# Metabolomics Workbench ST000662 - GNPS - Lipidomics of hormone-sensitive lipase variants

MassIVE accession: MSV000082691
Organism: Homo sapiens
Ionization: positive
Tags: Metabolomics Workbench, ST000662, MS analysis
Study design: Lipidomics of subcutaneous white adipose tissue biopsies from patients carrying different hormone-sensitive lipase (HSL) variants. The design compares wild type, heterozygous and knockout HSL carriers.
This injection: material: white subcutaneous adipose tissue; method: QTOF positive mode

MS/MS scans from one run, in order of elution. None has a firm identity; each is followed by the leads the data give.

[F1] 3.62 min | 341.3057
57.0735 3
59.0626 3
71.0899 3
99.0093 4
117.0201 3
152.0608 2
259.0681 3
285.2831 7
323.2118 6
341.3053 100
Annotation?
Tentative composition C21H41O3+. This scan alone may not settle the call.

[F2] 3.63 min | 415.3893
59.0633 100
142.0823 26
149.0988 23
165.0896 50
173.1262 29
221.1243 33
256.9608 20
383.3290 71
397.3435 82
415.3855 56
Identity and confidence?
Not annotated.

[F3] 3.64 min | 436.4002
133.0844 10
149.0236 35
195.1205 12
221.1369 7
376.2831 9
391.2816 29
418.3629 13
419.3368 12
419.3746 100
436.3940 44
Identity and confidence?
C24H54NO5+; most likely C24H50O5 as [M+NH4]+. No structure assigned.

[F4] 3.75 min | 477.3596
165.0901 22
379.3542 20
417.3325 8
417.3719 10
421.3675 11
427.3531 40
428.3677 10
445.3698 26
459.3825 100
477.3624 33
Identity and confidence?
Tentative composition C29H49O5+. May be an in-source fragment.

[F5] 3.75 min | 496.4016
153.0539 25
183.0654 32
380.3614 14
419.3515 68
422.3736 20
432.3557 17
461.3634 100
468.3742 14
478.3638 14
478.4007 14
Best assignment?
Tentative composition C29H54NO5+.
Peak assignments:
153.0539 = C8H9O3+
183.0654 = C9H11O4+
419.3515 = C27H47O3+ (loss of C2H7NO2)
461.3634 = C29H49O4+ (loss of H2O + NH3)
478.3638 = C29H50O5+•

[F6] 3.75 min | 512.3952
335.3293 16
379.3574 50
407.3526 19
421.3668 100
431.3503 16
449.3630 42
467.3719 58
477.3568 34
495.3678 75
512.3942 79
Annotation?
C29H54NO6+; most likely C29H50O6 as [M+NH4]+. No structure assigned.
Peak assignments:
335.3293 = C23H43O+
379.3574 = C25H47O2+
407.3526 = C26H47O3+
421.3668 = C27H49O3+ (loss of C2H5NO3)
431.3503 = C28H47O3+ (loss of CH7NO3)
449.3630 = C28H49O4+ (loss of CH5NO2)
467.3719 = C28H51O5+ (loss of CH3NO)
477.3568 = C29H49O5+ (loss of H2O + NH3)
495.3678 = C29H51O6+ (loss of NH3)
512.3942 = precursor

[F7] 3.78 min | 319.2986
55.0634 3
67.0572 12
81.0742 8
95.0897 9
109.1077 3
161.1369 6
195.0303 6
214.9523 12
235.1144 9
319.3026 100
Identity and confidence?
Ion formula C22H39O+; adduct and structure open. This ion alone may not settle the call.

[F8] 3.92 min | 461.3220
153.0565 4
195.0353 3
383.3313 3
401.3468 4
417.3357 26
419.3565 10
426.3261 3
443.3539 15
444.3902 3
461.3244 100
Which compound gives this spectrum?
Ion formula C26H46NaO5+; adduct and structure open. This ion alone may not settle the call.

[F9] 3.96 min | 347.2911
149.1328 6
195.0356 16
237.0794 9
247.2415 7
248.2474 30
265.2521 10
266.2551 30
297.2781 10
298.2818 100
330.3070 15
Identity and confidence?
No confident match or formula.

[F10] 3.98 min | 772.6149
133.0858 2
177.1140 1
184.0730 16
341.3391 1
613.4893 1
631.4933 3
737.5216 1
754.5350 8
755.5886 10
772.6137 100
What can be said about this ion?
Neutral losses: NH3 to 755.5886.

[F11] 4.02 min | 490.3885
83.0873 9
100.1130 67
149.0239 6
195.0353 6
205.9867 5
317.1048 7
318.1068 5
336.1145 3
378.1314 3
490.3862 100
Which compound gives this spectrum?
C30H52NO4+; most likely C30H51NO4 as [M+H]+. No structure assigned. This scan alone may not settle the call.
Peak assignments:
100.1130 = C6H14N+
149.0239 = C8H5O3+
490.3862 = precursor

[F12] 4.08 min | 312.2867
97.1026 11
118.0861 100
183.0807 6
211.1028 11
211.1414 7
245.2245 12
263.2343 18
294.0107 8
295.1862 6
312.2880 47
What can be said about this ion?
Tentative composition C19H38NO2+. This scan alone may not settle the call.
Peak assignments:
118.0861 = C5H12NO2+
312.2880 = precursor

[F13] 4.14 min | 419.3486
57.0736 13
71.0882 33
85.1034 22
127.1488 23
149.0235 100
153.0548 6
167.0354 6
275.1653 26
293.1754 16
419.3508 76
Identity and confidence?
Tentative composition C27H47O3+. May be an in-source fragment.

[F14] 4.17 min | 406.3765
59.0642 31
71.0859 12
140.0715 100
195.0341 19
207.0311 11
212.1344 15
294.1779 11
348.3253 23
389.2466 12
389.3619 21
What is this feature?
By mass alone: 140.0715 C7H10NO2+, 71.0859 C5H11+.

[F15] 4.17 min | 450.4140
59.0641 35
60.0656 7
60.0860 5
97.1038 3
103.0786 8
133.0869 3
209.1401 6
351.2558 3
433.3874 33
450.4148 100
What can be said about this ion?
Neutral losses: NH3 to 433.3874. By mass alone: 133.0869 C6H13O3+.

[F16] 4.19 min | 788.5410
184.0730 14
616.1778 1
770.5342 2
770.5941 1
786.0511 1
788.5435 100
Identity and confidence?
C42H79NO10P+; most likely C42H78NO10P as [M+H]+. No structure assigned. Class: Glycerophospholipids.
Peak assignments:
184.0730 = C5H15NO4P+
770.5342 = C42H77NO9P+ (loss of H2O)
788.5435 = precursor

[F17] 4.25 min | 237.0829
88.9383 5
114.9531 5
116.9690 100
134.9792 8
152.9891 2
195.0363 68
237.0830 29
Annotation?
Reads as calcium adduct ion (CaC8H21O3S+).

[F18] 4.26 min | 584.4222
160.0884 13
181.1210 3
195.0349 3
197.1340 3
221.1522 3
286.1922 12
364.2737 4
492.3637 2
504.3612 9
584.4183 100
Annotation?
Not annotated.

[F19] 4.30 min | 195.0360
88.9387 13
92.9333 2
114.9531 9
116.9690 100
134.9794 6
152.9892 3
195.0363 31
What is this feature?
Reads as inorganic or metal-containing ion.

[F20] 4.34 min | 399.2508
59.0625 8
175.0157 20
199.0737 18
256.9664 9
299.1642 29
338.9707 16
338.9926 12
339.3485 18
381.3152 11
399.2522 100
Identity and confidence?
[M+H]+ of C18H39O7P; best candidate, uncertain: Tri(butoxyethyl)phosphate, CCCCOCCOP(=O)(OCCOCCCC)OCCOCCCC.

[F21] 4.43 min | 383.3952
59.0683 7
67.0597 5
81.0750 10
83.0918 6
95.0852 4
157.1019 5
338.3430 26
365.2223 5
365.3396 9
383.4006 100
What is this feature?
By mass alone: 157.1019 C12H13+, 95.0852 C7H11+.

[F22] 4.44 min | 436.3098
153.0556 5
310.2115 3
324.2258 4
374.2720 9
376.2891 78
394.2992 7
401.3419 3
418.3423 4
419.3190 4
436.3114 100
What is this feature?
Neutral losses: C2H4O2 to 376.2891. By mass alone: 153.0556 C8H9O3+.

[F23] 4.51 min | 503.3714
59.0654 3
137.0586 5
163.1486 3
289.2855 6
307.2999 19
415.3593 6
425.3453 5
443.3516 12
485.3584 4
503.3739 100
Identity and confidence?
Tentative composition C31H51O5+. This scan alone may not settle the call.
Peak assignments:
163.1486 = C12H19+
307.2999 = C21H39O+
415.3593 = C28H47O2+ (loss of C3H4O3)
443.3516 = C29H47O3+ (loss of C2H4O2)
503.3739 = precursor

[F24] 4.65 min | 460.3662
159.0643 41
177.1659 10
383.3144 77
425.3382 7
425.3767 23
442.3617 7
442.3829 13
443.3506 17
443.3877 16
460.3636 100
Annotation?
No annotation.

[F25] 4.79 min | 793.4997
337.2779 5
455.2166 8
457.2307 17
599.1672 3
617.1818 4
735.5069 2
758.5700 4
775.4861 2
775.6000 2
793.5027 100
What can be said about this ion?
Tentative composition C42H75NaO10P+.
Peak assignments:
455.2166 = C21H37NaO7P+
457.2307 = C21H39NaO7P+
775.4861 = C42H73NaO9P+ (loss of H2O)
793.5027 = precursor

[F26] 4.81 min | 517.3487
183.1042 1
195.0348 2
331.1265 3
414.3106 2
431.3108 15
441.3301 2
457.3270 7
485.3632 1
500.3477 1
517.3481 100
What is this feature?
Tentative composition C29H50NaO6+. This ion alone may not settle the call.

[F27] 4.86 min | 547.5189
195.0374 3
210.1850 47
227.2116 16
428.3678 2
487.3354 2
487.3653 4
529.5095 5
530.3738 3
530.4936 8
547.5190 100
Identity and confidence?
Neutral losses: NH3 to 530.4936, H2O to 529.5095. Tentative formulas, best first: C35H67N2O2+ (score 0.94, explains 47%). Assuming C35H67N2O2+: peaks explained: 530.4936 C35H64NO2+, 529.5095 C35H65N2O+, 227.2116 C13H27N2O+, 210.1850 C13H24NO+.

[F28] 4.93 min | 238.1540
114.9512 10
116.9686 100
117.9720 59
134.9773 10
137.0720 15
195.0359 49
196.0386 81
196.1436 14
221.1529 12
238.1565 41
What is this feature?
Neutral losses: C2H2O to 196.1436.

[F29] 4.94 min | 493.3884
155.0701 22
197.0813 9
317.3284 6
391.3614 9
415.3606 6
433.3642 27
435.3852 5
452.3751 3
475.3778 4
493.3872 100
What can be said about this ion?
Neutral losses: H2O to 475.3778.

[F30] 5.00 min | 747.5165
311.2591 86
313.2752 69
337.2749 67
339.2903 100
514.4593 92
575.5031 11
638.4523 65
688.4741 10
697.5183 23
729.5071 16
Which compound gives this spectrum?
C40H76O10P+; most likely C40H75O10P as [M+H]+. No structure assigned.
Peak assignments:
311.2591 = C19H35O3+
313.2752 = C19H37O3+
337.2749 = C21H37O3+
339.2903 = C21H39O3+
575.5031 = C37H67O4+
729.5071 = C40H74O9P+ (loss of H2O)
